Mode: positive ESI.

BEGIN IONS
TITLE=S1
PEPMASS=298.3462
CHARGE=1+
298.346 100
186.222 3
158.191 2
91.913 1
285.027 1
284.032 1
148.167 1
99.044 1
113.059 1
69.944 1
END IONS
Main product ions: 186.222 C12H28N+, 158.191 C10H24N+. Composition C20H44N+; not identified further. RT 6.8 min.

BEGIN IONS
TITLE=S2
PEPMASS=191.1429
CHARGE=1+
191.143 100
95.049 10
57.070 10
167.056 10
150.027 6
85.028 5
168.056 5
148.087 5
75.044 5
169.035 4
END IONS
Ion formula probably C13H19O+. RT 6.8 min.

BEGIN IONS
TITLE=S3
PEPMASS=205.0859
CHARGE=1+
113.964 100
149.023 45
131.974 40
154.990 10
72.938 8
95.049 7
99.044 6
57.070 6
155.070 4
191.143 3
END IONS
Composition C12H13O3+; not identified further. This scan alone may not settle the call. Some main peaks are unassigned, so the spectrum may be mixed. RT 6.8 min.

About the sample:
Source: Homo sapiens
Instrument: Q Exactive
Preparation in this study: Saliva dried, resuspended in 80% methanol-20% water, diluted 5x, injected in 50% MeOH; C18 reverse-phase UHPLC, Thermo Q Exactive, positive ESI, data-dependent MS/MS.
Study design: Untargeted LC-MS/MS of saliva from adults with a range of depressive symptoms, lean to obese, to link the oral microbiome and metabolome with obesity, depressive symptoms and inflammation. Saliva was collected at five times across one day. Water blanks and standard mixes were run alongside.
Sample metadata: time: 12:00 h; extract: 80% methanol; material: saliva
Data set: SEED - Saliva Dataset
